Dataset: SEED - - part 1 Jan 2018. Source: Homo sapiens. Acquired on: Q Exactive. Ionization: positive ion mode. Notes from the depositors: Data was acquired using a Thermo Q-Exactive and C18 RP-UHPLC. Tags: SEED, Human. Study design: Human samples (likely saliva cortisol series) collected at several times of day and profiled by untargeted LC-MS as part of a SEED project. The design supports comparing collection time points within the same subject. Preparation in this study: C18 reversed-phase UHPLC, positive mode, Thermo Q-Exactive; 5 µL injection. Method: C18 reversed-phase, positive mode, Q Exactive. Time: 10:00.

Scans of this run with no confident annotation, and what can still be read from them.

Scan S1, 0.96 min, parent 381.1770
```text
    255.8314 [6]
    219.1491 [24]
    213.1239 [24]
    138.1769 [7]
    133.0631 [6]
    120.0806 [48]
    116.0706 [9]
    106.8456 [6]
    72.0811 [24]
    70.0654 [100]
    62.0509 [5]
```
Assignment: Likely formula C17H24N4O6 ([M+H]+, ion C17H25N4O6+). Likely class: Polypeptides. A better scan would help confirm this.
Ranked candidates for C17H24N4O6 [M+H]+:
- O=C1CCC(C(=O)NCC(=O)N2CCCC2C(=O)N2CCCC2C(=O)O)N1 (in silico), p=0.16
- none of these, p=0.84
Peak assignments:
- 219.1491 C13H19N2O+
- 213.1239 C10H17N2O3+
- 120.0806 C8H10N+
- 116.0706 C5H10NO2+
- 72.0811 C4H10N+
- 70.0654 C4H8N+

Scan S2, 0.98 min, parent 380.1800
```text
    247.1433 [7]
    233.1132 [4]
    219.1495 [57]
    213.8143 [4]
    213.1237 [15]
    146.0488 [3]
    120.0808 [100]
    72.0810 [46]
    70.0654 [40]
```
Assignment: [M+H]+ of C18H25N3O6; a weak lead is Val-Phe-Asp, CC(C)C(N)C(=O)NC(Cc1ccccc1)C(=O)NC(CC(=O)O)C(=O)O or something close to it. Likely class: Polypeptides.
Ranked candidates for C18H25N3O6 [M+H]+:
- Val-Phe-Asp, CC(C)C(N)C(=O)NC(Cc1ccccc1)C(=O)NC(CC(=O)O)C(=O)O, p=0.61
- none of these, p=0.39
Peak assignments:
- 247.1433 C14H19N2O2+
- 219.1495 C13H19N2O+
- 213.1237 C10H17N2O3+
- 120.0808 C8H10N+
- 72.0810 C4H10N+
- 70.0654 C4H8N+

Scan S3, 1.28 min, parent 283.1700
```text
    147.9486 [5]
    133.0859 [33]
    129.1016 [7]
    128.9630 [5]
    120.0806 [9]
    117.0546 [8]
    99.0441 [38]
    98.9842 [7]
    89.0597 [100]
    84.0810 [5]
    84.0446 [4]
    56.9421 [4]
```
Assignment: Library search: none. Formula: undetermined. Fragments with one fitting formula: 133.0859 C6H13O3+, 120.0806 C8H10N+, 99.0441 C5H7O2+, 89.0597 C4H9O2+, 84.0810 C5H10N+.

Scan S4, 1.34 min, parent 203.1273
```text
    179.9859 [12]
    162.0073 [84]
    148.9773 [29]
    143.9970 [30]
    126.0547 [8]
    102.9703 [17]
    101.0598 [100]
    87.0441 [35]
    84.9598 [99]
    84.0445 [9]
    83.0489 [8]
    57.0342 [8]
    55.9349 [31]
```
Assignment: Best ion formula, uncertain: C10H19O4+. Some main peaks are unassigned, so the spectrum may be mixed.

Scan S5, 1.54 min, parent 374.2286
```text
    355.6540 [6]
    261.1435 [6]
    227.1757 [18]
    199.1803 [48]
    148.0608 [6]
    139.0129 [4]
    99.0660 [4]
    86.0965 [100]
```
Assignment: [M+H]+ of C17H31N3O6; a weak lead is Ile-Ile-Glu, CCC(C)C(N)C(=O)NC(C(=O)NC(CCC(=O)O)C(=O)O)C(C)CC or something close to it.
Ranked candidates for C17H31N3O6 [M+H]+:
- Ile-Ile-Glu, CCC(C)C(N)C(=O)NC(C(=O)NC(CCC(=O)O)C(=O)O)C(C)CC, p=0.12
- Leu-Leu-Glu, CC(C)CC(N)C(=O)NC(CC(C)C)C(=O)NC(CCC(=O)O)C(=O)O, p=0.10
- Ile-Leu-Glu, CCC(C)C(N)C(=O)NC(CC(C)C)C(=O)NC(CCC(=O)O)C(=O)O, p=0.07
- Leu-Ile-Glu, CCC(C)C(NC(=O)C(N)CC(C)C)C(=O)NC(CCC(=O)O)C(=O)O, p=0.05
- none of these, p=0.66
Peak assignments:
- 227.1757 C12H23N2O2+
- 199.1803 C11H23N2O+
- 148.0608 C5H10NO4+
- 139.0129 C5H3N2O3+
- 86.0965 C5H12N+

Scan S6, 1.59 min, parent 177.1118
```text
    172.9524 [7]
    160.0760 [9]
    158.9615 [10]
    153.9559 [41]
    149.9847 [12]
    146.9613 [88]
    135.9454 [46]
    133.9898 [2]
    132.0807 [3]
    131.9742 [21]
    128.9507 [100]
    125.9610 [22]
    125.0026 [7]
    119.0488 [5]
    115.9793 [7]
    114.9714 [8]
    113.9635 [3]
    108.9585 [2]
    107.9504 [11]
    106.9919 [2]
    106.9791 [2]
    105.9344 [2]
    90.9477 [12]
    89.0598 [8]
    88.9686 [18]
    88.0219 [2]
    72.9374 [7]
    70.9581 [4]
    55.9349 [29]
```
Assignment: Reads as inorganic or metal-containing ion.

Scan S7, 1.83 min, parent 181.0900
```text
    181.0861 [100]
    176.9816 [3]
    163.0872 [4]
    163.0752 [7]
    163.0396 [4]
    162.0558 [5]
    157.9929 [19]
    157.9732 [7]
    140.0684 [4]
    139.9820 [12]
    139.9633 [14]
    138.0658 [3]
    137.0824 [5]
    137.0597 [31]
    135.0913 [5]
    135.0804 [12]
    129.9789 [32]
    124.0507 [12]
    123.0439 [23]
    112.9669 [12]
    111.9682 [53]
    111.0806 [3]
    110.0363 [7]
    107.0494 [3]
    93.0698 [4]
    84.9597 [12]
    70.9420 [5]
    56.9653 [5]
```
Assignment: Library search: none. Formula: undetermined.

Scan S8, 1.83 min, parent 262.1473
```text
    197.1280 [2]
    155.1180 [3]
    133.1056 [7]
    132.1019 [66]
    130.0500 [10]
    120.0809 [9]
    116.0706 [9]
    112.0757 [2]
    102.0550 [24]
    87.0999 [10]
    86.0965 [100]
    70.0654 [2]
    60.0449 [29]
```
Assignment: Best ion formula, uncertain: C12H24NO3S+. The call may need more than this one scan.
Peak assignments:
- 132.1019 C6H14NO2+
- 130.0500 C5H8NO3+
- 120.0809 C8H10N+
- 116.0706 C5H10NO2+
- 102.0550 C4H8NO2+
- 86.0965 C5H12N+
- 60.0449 C2H6NO+

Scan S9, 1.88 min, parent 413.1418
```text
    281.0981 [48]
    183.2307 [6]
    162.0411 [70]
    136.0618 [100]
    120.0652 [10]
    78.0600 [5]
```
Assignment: [M+H]+ of C15H20N6O8, probably N6-Threonylcarbamoyladenosine, CC(O)C(NC(=O)Nc1ncnc2c1ncn2C1OC(CO)C(O)C1O)C(=O)O. Likely class: Purine nucleosides.
Ranked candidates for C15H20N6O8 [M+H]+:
- N6-Threonylcarbamoyladenosine, CC(O)C(NC(=O)Nc1ncnc2c1ncn2C1OC(CO)C(O)C1O)C(=O)O, p=0.76
- none of these, p=0.24
Peak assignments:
- 281.0981 C9H17N2O8+
- 162.0411 C6H4N5O+
- 136.0618 C5H6N5+ protonated adenine
- 120.0652 C4H10NO3+ (piece *NC(C(=O)O)C(C)O)

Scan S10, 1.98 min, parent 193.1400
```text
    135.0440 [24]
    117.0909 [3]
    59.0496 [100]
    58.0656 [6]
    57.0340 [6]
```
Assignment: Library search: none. Formula: undetermined.

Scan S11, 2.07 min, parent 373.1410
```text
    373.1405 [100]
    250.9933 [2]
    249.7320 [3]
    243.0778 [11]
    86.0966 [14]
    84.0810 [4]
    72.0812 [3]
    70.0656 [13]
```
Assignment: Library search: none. Formula: undetermined. Fragments with one fitting formula: 86.0966 C5H12N+, 84.0810 C5H10N+, 72.0812 C4H10N+, 70.0656 C4H8N+.

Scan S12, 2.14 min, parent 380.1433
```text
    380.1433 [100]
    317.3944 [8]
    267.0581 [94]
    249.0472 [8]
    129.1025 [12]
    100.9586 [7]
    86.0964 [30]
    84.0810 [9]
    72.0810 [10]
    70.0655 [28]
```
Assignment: Likely formula C15H23N3O7 ([M+Na]+, ion C15H23N3NaO7+). A better scan would help confirm this.
Ranked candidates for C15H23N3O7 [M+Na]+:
- CCC(C)C(NC(=O)C(CC(=O)O)NC(=O)C1CCC(=O)N1)C(=O)O (in silico), p=0.08
- CC(C)CC(NC(=O)C(CC(=O)O)NC(=O)C1CCC(=O)N1)C(=O)O (in silico), p=0.07
- none of these, p=0.85
Peak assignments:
- 380.1433 C15H23N3NaO7+ (precursor)
- 267.0581 C9H12N2NaO6+
- 129.1025 C6H13N2O+
- 86.0964 C5H12N+
- 84.0810 C5H10N+
- 72.0810 C4H10N+
- 70.0655 C4H8N+

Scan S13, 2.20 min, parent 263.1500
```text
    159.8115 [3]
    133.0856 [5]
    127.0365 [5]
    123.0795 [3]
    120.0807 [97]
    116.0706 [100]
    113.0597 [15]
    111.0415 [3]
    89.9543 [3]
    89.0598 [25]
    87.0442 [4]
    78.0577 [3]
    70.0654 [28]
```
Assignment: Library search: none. Ranked ion formulas (unconfirmed): C13H19N4O2+ (77% of fragment height). Fragments with one fitting formula: 120.0807 C8H10N+, 116.0706 C5H10NO2+, 113.0597 C6H9O2+, 89.0598 C4H9O2+, 70.0654 C4H8N+.

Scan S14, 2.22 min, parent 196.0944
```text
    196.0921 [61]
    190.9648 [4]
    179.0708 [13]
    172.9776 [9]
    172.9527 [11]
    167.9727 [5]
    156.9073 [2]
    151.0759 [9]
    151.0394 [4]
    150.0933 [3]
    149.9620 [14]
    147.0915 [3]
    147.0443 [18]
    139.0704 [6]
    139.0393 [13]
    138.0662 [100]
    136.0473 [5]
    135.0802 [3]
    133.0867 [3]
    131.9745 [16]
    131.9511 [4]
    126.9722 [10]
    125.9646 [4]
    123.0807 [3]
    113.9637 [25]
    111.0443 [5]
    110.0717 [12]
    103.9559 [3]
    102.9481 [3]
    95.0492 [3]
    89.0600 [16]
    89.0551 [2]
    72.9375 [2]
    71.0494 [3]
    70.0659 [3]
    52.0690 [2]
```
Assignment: The ion is C8H15NNaO3+. Another ion of the same compound would help confirm this.

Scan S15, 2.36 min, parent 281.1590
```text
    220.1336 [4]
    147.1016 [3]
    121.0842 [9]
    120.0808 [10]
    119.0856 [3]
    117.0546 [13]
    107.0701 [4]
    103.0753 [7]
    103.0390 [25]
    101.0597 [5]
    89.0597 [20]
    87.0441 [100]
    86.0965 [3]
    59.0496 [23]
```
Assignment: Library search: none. Ranked ion formulas (unconfirmed): C12H25O7+ (73% of fragment height). Fragments with one fitting formula: 120.0808 C8H10N+, 117.0546 C5H9O3+, 103.0753 C5H11O2+, 103.0390 C4H7O3+, 89.0597 C4H9O2+, 87.0441 C4H7O2+, 59.0496 C3H7O+.

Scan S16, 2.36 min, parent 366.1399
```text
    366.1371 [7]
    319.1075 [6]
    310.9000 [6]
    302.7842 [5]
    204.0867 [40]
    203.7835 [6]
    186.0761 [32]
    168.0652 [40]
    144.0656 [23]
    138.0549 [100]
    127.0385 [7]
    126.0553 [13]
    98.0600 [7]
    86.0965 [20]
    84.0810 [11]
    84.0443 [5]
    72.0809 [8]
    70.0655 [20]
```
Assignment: [M+H-H2O]+ of C14H25NO11; a weak lead is Gal.beta.1-4GlcNAc, CC(=O)NC1C(O)OC(CO)C(OC2OC(CO)C(O)C(O)C2O)C1O or something close to it. Likely class: Organooxygen compounds.
Ranked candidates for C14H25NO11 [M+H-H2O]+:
- Gal.beta.1-4GlcNAc, CC(=O)NC1C(O)OC(CO)C(OC2OC(CO)C(O)C(O)C2O)C1O, p=0.63
- Glycan Lacto-N-biose, CC(=O)NC1C(O)OC(CO)C(O)C1OC1OC(CO)C(O)C(O)C1O, p=0.06
- none of these, p=0.31
Peak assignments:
- 366.1371 C14H24NO10+ (precursor)
- 204.0867 C8H14NO5+
- 186.0761 C8H12NO4+
- 168.0652 C8H10NO3+
- 144.0656 C6H10NO3+
- 138.0549 C7H8NO2+
- 127.0385 C6H7O3+
- 126.0553 C6H8NO2+
- 98.0600 C5H8NO+
- 86.0965 C5H12N+
- 84.0810 C5H10N+
- 84.0443 C4H6NO+
- 72.0809 C4H10N+
- 70.0655 C4H8N+
